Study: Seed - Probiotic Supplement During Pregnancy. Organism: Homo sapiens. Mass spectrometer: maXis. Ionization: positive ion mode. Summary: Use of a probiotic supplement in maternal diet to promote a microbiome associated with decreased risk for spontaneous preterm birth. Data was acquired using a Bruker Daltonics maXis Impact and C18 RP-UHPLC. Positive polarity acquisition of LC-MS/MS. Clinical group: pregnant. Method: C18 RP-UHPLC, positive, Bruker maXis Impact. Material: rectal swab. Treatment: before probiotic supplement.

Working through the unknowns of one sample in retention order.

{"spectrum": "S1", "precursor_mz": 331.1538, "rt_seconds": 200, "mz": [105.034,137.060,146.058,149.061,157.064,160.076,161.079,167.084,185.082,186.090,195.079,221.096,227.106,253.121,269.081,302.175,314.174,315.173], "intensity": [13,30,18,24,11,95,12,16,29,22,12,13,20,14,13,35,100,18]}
Composition C19H23O5+; not identified further. This scan alone may not settle the call. Some main peaks are unassigned, so the spectrum may be mixed.

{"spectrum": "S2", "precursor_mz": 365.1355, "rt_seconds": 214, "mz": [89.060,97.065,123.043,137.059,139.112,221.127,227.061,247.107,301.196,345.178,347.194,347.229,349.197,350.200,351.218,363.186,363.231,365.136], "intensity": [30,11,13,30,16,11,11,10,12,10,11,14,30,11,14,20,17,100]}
Tentative composition C17H26KO6+. Another ion of the same compound would help confirm this.

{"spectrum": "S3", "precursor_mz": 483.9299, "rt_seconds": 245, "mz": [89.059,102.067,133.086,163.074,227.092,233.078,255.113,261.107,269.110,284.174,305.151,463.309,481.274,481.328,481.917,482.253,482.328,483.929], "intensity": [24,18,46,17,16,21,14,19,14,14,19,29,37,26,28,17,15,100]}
By mass alone: 89.059 C4H9O2+. Commonly read as 89.059 (polyethylene glycol unit), though other structures fit. No formula scored well. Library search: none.

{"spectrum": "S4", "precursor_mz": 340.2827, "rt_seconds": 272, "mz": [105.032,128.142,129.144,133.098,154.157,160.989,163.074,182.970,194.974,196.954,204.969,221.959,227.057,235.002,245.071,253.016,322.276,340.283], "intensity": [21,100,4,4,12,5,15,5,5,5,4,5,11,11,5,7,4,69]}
Ranked ion formulas (unconfirmed): C20H38NO3+ (41% of fragment height). Top candidate: [M+H]+ of C20H37NO3. Under C20H38NO3+: fragments: 322.276 C20H36NO2+, 163.074 C10H11O2+, 154.157 C10H20N+, 128.142 C8H18N+, 105.032 C7H5O+. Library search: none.

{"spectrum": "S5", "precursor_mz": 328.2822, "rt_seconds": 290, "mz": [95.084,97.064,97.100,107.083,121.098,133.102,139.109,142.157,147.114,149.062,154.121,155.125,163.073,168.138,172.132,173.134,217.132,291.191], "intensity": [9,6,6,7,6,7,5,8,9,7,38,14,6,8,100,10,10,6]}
By mass alone: 97.100 C7H13+. Ranked ion formulas (unconfirmed): C19H38NO3+ (54% of fragment height). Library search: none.

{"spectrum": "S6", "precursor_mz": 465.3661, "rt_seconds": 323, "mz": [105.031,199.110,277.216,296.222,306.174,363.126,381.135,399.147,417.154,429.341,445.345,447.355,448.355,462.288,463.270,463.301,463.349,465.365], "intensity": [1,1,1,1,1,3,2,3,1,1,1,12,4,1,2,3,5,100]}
Neutral losses: H2O to 447.355, 2 H2O to 429.341. No formula scored well. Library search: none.

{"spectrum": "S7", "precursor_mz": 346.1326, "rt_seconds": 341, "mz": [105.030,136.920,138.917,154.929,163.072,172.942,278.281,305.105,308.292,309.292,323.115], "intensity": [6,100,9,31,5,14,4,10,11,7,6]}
Tentative composition C18H20NO6+. Another ion of the same compound would help confirm this. Some main peaks are unassigned, so the spectrum may be mixed.

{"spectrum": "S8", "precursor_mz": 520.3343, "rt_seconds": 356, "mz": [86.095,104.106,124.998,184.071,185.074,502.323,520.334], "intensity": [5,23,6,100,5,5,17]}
Tentatively the lipid LPC 18:2 (C26H50NO7P, [M+H]+). (p = 0.67).
Fragment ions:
86.095 C5H12N+
104.106 C5H14NO+
124.998 C2H6O4P+
184.071 C5H15NO4P+
502.323 C26H49NO6P+
520.334 C26H51NO7P+ precursor

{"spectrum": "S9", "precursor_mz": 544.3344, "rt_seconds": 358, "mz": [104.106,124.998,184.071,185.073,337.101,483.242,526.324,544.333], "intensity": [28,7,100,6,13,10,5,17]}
Likely the lipid LPC 20:4 (C28H50NO7P, [M+H]+). (p = 0.71).
Fragment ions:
104.106 C5H14NO+
526.324 C28H49NO6P+

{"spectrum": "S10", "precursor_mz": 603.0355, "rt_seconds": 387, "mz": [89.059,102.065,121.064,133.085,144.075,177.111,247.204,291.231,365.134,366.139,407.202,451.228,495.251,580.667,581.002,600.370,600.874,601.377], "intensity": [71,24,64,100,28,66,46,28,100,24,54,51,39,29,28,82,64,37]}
By mass alone: 89.059 C4H9O2+. Commonly read as 89.059 (polyethylene glycol unit), though other structures fit. No formula scored well. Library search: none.

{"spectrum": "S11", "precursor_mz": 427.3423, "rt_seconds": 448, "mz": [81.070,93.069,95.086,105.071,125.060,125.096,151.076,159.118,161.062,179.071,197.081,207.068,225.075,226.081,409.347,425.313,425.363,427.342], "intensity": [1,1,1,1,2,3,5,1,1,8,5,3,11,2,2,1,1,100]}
By mass alone: 95.086 C7H11+. No formula scored well. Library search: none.

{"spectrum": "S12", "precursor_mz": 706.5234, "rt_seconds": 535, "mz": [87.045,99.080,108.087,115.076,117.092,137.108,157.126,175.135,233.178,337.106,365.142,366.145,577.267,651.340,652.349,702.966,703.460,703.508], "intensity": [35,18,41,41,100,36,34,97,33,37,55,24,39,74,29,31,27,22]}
By mass alone: 137.108 C8H13N2+, 87.045 C4H7O2+. No formula scored well. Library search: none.

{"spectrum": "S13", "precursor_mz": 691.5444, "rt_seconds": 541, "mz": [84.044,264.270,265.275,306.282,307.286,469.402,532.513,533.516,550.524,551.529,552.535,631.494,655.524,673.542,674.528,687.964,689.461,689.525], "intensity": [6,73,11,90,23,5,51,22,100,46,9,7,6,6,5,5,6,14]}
C37H76N2O7P+; most likely C37H75N2O7P as [M+H]+. No structure assigned. (p = 0.83).
Fragment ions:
84.044 C4H6NO+
264.270 C18H34N+
306.282 C20H36NO+
469.402 C27H53N2O4+
552.535 C35H70NO3+

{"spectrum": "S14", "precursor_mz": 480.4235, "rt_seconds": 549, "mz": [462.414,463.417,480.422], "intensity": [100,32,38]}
Neutral losses: H2O to 462.414. Ranked ion formulas (unconfirmed): C33H54NO+ (93% of fragment height); C30H58NOS+ (86% of fragment height). Top candidate: [M+H]+ of C33H53NO. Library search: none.

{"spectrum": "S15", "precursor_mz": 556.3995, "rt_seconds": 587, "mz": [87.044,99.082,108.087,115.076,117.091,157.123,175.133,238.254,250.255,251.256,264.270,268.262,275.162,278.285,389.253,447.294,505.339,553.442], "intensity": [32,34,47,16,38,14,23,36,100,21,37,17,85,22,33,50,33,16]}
By mass alone: 87.044 C4H7O2+. No formula scored well. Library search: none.

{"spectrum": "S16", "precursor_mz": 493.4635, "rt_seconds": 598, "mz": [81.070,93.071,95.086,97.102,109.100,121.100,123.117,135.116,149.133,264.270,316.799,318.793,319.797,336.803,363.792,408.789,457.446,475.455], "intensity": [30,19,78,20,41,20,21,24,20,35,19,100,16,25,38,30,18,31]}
Neutral losses: H2O to 475.455. By mass alone: 149.133 C11H17+, 97.102 C7H13+, 93.071 C7H9+. No formula scored well. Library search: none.

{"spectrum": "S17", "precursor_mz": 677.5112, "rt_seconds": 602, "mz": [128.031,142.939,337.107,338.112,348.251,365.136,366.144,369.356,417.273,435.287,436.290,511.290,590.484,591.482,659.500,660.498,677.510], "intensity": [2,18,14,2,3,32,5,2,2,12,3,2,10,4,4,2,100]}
Tentative composition C37H70N2NaO7+.

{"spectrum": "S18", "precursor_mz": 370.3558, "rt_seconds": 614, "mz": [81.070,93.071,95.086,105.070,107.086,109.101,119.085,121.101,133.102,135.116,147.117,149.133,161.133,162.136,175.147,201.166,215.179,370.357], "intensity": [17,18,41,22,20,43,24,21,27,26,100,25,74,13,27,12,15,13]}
C27H45+; most likely C27H48O2 as [M+H-2H2O]+. No structure assigned. The selected precursor is its M+1 isotope peak. (p = 0.73)

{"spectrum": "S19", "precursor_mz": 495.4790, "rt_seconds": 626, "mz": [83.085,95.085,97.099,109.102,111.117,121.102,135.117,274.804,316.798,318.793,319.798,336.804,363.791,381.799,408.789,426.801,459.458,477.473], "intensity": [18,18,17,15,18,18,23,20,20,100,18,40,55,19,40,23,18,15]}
Neutral losses: 2 H2O to 459.458. By mass alone: 121.102 C9H13+, 111.117 C8H15+, 109.102 C8H13+, 97.099 C7H13+, 83.085 C6H11+. No formula scored well. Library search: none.

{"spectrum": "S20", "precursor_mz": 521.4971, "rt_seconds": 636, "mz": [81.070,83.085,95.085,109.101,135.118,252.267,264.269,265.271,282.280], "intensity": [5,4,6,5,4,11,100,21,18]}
Tentative composition C34H65O3+. Another ion of the same compound would help confirm this. Some main peaks are unassigned, so the spectrum may be mixed.

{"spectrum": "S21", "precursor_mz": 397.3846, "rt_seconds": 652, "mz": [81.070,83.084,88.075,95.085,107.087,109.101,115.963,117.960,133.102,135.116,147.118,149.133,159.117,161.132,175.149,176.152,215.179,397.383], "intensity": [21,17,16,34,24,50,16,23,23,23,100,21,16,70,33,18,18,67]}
Tentative composition C29H49+. (p = 0.87).
Fragment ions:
81.070 C6H9+
83.084 C6H11+
95.085 C7H11+
107.087 C8H11+
109.101 C8H13+
133.102 C10H13+
135.116 C10H15+
147.118 C11H15+
149.133 C11H17+
159.117 C12H15+
161.132 C12H17+
175.149 C13H19+
215.179 C16H23+
397.383 C29H49+ precursor
